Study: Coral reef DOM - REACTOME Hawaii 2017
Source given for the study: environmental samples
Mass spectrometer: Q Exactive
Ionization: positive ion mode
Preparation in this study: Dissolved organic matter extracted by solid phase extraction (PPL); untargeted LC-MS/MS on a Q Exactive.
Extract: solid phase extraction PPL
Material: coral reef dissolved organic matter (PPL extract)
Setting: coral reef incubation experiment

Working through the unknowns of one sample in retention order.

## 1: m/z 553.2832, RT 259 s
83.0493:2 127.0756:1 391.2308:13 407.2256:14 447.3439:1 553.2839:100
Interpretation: By mass alone: 127.0756 C7H11O2+, 83.0493 C5H7O+. No confident formula. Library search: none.

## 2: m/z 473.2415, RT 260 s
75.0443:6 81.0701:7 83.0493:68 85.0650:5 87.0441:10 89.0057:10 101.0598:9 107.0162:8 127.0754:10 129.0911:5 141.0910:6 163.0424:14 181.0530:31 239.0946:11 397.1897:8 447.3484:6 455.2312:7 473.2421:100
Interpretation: By mass alone: 141.0910 C8H13O2+, 127.0754 C7H11O2+, 101.0598 C5H9O2+, 87.0441 C4H7O2+, 85.0650 C5H9O+, 83.0493 C5H7O+, 81.0701 C6H9+, 75.0443 C3H7O2+. No confident formula. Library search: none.

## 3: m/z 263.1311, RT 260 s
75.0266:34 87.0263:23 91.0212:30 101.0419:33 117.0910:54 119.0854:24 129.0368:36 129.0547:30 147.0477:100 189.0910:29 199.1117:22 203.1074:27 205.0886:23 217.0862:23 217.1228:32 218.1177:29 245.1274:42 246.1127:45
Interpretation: By mass alone: 129.0547 C6H9O3+, 119.0854 C9H11+, 117.0910 C6H13O2+. No confident formula. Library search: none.
